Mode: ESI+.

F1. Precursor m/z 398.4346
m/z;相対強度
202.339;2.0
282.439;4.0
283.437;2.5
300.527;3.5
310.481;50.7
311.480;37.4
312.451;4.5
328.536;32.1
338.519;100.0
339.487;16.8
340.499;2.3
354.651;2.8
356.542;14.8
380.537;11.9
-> Tentative composition C26H56NO+. Some main peaks are unassigned, so the spectrum may be mixed. It comes off at 66.5 min.

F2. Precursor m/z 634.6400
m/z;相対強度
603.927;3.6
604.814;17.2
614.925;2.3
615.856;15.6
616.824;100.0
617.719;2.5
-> Tentative composition C42H82NO2+. The selected precursor is its M+2 isotope peak. It comes off at 66.1 min.

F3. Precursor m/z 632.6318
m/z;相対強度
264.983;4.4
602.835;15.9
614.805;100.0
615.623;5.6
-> Composition C42H82NO2+; not identified further. A better scan would help confirm this. Some main peaks are unassigned, so the spectrum may be mixed. It comes off at 65.9 min.

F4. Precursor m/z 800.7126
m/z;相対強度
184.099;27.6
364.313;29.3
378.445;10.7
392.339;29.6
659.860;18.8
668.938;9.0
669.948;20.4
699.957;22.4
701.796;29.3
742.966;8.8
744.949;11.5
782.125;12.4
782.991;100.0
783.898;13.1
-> Tentative composition C51H94NO5+. A better scan would help confirm this. Some main peaks are unassigned, so the spectrum may be mixed. It comes off at 66.2 min.

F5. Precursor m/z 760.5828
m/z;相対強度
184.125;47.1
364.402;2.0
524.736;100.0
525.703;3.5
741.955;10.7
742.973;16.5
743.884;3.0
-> Tentative composition C42H83NO8P+. Some main peaks are unassigned, so the spectrum may be mixed. It comes off at 65.9 min.

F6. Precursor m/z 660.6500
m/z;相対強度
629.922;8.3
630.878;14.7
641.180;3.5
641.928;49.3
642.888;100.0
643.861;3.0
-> Reads as inorganic or metal-containing ion. A better scan would help confirm this. It comes off at 65.9 min.

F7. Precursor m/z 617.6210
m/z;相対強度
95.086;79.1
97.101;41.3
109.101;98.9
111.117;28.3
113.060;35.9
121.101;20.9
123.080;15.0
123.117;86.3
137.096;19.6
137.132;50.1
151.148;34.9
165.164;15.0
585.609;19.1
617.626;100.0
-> Ranked ion formulas (unconfirmed): C42H81O2+, score 0.61. If C42H81O2+: main product ions: 165.164 C12H21+, 151.148 C11H19+, 137.132 C10H17+, 137.096 C9H13O+, 123.117 C9H15+, 123.080 C8H11O+, 121.101 C9H13+, 113.060 C6H9O2+, 111.117 C8H15+, 109.101 C8H13+, 97.101 C7H13+, 95.086 C7H11+. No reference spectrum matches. It comes off at 66.4 min.

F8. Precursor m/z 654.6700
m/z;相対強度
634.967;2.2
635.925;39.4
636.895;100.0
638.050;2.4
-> Reads as inorganic or metal-containing ion. It comes off at 66.5 min.

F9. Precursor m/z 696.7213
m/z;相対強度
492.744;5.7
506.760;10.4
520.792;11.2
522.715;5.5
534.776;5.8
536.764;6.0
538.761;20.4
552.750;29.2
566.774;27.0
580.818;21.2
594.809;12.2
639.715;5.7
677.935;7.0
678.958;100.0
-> Reads as inorganic or metal-containing ion. A better scan would help confirm this. It comes off at 66.1 min.

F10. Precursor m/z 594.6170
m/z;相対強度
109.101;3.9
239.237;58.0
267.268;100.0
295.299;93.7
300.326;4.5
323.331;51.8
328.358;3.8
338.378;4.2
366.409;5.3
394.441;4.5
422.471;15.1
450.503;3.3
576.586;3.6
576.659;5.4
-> Ranked ion formulas (unconfirmed): C39H80NO2+, score 0.75. If right, neutral C39H79NO2, [M+H]+. If C39H80NO2+: fragment formulas: 422.471 C29H60N+, 394.441 C27H56N+, 366.409 C25H52N+, 338.378 C23H48N+, 323.331 C22H43O+, 300.326 C19H42NO+, 295.299 C20H39O+, 267.268 C18H35O+, 239.237 C16H31O+. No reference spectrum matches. It comes off at 66.0 min.

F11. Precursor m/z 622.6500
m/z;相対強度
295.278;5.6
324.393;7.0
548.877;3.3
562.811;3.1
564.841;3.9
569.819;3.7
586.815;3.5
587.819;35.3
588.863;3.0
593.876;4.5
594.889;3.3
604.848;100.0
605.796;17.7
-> Reads as inorganic or metal-containing ion. It comes off at 66.5 min.

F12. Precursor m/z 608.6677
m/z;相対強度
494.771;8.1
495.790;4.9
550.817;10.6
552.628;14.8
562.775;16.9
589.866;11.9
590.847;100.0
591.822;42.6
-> Reads as inorganic or metal-containing ion. It comes off at 66.5 min.

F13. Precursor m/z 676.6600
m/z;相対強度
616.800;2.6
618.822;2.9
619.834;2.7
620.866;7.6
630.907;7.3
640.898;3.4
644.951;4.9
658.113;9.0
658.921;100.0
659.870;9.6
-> Tentative composition C44H86NO3+. A better scan would help confirm this. It comes off at 66.2 min.

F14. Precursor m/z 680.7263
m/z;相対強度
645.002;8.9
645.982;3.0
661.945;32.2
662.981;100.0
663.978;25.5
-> Reads as inorganic or metal-containing ion. It comes off at 66.3 min.

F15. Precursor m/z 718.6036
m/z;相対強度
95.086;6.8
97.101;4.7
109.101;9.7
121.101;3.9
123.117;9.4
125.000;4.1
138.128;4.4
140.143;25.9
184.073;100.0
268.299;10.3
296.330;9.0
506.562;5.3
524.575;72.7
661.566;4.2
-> By mass alone: 140.143 C9H18N+, 123.117 C9H15+, 109.101 C8H13+, 95.086 C7H11+. Formula: undetermined. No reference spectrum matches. It comes off at 65.8 min.

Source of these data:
Organism or sample type: Homo sapiens
Acquired on: LTQ Orbitrap Velos
Treatment: mock infection
Material: primary human airway epithelial cells
Method: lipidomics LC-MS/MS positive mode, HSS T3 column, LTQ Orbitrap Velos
Time: 12 h
Study: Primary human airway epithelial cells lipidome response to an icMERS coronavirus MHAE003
